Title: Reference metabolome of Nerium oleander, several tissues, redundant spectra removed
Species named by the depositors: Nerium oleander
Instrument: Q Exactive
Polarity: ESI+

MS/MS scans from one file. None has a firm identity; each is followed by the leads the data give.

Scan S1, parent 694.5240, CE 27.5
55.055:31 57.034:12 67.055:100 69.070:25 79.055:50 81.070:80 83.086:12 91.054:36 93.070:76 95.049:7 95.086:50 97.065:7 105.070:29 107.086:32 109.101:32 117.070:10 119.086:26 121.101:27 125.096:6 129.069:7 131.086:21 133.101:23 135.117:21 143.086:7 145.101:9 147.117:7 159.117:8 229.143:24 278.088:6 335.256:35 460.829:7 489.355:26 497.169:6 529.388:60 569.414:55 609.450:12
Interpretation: Fragments with one fitting formula: 159.117 C12H15+, 147.117 C11H15+, 145.101 C11H13+, 135.117 C10H15+, 133.101 C10H13+, 131.086 C10H11+, 129.069 C10H9+, 125.096 C8H13O+, 121.101 C9H13+, 119.086 C9H11+, 117.070 C9H9+, 109.101 C8H13+, 107.086 C8H11+, 105.070 C8H9+, 97.065 C6H9O+, 95.086 C7H11+, 95.049 C6H7O+, 93.070 C7H9+, 91.054 C7H7+, 81.070 C6H9+, 79.055 C6H7+, 69.070 C5H9+. Often a marker: 91.054 (benzyl or tropylium); isomers are possible. No confident formula. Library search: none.

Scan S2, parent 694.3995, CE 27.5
55.055:12[C4H7+] 57.034:22[C3H5O+] 67.055:38[C5H7+] 69.070:11[C5H9+] 79.055:35[C6H7+] 81.034:71[C5H5O+] 81.070:24[C6H9+] 83.049:14[C5H7O+] 83.086:16[C6H11+] 91.054:22[C7H7+] 93.070:44[C7H9+] 95.049:24[C6H7O+] 95.086:9[C7H11+] 97.065:9[C6H9O+] 97.101:10[C7H13+] 105.070:14[C8H9+] 107.049:7[C7H7O+] 107.086:28[C8H11+] 109.101:7[C8H13+] 111.080:6[C7H11O+] 119.085:16[C9H11+] 121.101:9[C9H13+] 129.070:8[C10H9+] 131.085:8[C10H11+] 133.101:9[C10H13+] 135.116:39[C10H15+] 145.101:9[C11H13+] 147.117:7[C11H15+] 157.101:9[C12H13+] 175.111:8[C12H15O+] 181.122:7[C11H17O2+] 193.122:17[C12H17O2+] 255.158:52[C14H23O4+] 267.158:39[C15H23O4+] 421.258:8 447.273:100
Interpretation: C33H60NO14+; most likely C33H56O14 as [M+NH4]+. No structure assigned. Estimated probability 0.95.

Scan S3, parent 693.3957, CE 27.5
55.055:33[C4H7+] 57.034:3 57.071:14[C4H9+] 67.055:17[C5H7+] 69.070:31[C5H9+] 71.050:2 71.086:9[C5H11+] 79.055:13[C6H7+] 81.070:57[C6H9+] 83.086:23[C6H11+] 85.065:3 85.101:2 91.054:15[C7H7+] 93.070:9[C7H9+] 95.086:16[C7H11+] 97.101:10[C7H13+] 98.984:3 105.070:21[C8H9+] 107.085:6[C8H11+] 111.117:2 119.085:18[C9H11+] 121.101:12[C9H13+] 123.080:2 123.117:15[C9H15+] 147.117:26[C11H15+] 165.127:9[C11H17O+] 267.158:19[C15H23O4+] 311.258:3 521.382:100[C31H53O6+ (loss of C3H9O6P)]
Interpretation: Tentative composition C34H62O12P+.

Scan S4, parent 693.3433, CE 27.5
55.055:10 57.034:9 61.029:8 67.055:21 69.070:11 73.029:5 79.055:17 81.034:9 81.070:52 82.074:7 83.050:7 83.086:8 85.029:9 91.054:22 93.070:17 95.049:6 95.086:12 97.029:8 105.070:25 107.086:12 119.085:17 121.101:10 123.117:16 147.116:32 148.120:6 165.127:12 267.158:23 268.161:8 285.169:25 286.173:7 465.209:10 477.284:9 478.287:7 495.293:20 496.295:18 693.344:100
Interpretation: Fragments with one fitting formula: 147.116 C11H15+, 123.117 C9H15+, 121.101 C9H13+, 119.085 C9H11+, 107.086 C8H11+, 105.070 C8H9+, 97.029 C5H5O2+, 95.086 C7H11+, 95.049 C6H7O+, 93.070 C7H9+, 91.054 C7H7+, 85.029 C4H5O2+, 83.086 C6H11+, 83.050 C5H7O+, 81.070 C6H9+, 81.034 C5H5O+, 79.055 C6H7+, 69.070 C5H9+. Often a marker: 91.054 (benzyl or tropylium); isomers are possible. Candidate ion formulas, none certain: C40H53O8S+ (91% of fragment height); C34H54NaO13+ (91% of fragment height). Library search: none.

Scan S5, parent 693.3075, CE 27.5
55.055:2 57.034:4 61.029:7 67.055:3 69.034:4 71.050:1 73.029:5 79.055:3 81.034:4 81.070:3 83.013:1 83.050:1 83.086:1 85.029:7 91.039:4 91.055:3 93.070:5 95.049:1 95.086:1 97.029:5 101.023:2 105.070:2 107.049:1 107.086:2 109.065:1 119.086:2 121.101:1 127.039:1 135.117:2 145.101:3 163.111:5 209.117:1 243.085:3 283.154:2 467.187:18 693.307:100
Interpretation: Fragments with one fitting formula: 163.111 C11H15O+, 145.101 C11H13+, 135.117 C10H15+, 127.039 C6H7O3+, 121.101 C9H13+, 119.086 C9H11+, 109.065 C7H9O+, 107.086 C8H11+, 107.049 C7H7O+, 105.070 C8H9+, 101.023 C4H5O3+, 97.029 C5H5O2+, 95.086 C7H11+, 95.049 C6H7O+, 93.070 C7H9+, 91.055 C7H7+, 85.029 C4H5O2+, 83.086 C6H11+, 83.050 C5H7O+, 81.034 C5H5O+, 73.029 C3H5O2+. No confident formula. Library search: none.

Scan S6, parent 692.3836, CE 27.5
55.055:25[C4H7+] 57.034:25[C3H5O+] 61.029:5[C2H5O2+] 67.055:37[C5H7+] 69.034:5[C4H5O+] 69.070:13[C5H9+] 79.055:48[C6H7+] 81.034:100[C5H5O+] 81.070:43[C6H9+] 83.050:26[C5H7O+] 83.086:33[C6H11+] 85.029:47[C4H5O2+] 91.054:56[C7H7+] 93.070:28[C7H9+] 95.049:46[C6H7O+] 95.086:19[C7H11+] 105.070:41[C8H9+] 107.049:13[C7H7O+] 107.086:9[C8H11+] 111.080:14[C7H11O+] 119.085:34[C9H11+] 121.101:19[C9H13+] 129.070:14[C10H9+] 131.085:20[C10H11+] 133.101:22[C10H13+] 147.117:23[C11H15+] 149.095:12[C10H13O+] 157.101:25[C12H13+] 175.112:20[C12H15O+] 193.122:57[C12H17O2+] 211.132:62[C12H19O3+] 267.158:29[C15H23O4+] 285.169:58[C15H25O5+] 459.274:18 477.284:29 495.293:73
Interpretation: Tentatively the lipid MGDG 24:4;O4 (C33H54O14, [M+NH4]+). Estimated probability 0.56.

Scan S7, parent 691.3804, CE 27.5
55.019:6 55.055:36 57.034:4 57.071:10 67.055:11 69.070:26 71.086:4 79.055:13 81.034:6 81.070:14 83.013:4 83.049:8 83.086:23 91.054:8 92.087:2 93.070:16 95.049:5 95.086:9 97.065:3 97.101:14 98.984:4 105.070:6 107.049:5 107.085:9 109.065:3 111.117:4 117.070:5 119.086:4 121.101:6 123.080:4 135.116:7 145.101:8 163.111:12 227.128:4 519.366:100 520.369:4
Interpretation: Fragments with one fitting formula: 145.101 C11H13+, 135.116 C10H15+, 121.101 C9H13+, 107.085 C8H11+, 105.070 C8H9+, 97.101 C7H13+, 95.086 C7H11+, 93.070 C7H9+, 91.054 C7H7+, 83.086 C6H11+, 83.049 C5H7O+, 81.070 C6H9+, 81.034 C5H5O+, 79.055 C6H7+, 69.070 C5H9+. No confident formula. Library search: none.

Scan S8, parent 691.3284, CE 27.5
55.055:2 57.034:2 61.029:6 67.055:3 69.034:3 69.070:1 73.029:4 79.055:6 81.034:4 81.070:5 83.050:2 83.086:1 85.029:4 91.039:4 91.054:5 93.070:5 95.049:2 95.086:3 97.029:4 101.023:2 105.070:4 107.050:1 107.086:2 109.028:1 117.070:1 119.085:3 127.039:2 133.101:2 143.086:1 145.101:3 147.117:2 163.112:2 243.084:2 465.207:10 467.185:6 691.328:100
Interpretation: Fragments with one fitting formula: 163.112 C11H15O+, 147.117 C11H15+, 145.101 C11H13+, 143.086 C11H11+, 133.101 C10H13+, 127.039 C6H7O3+, 119.085 C9H11+, 117.070 C9H9+, 109.028 C6H5O2+, 107.086 C8H11+, 107.050 C7H7O+, 105.070 C8H9+, 101.023 C4H5O3+, 97.029 C5H5O2+, 95.086 C7H11+, 95.049 C6H7O+, 93.070 C7H9+, 91.054 C7H7+, 91.039 C3H7O3+, 85.029 C4H5O2+, 83.086 C6H11+, 83.050 C5H7O+, 81.070 C6H9+, 81.034 C5H5O+, 79.055 C6H7+, 73.029 C3H5O2+, 69.070 C5H9+. Often a marker: 91.054 (benzyl or tropylium); isomers are possible. No confident formula. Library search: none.
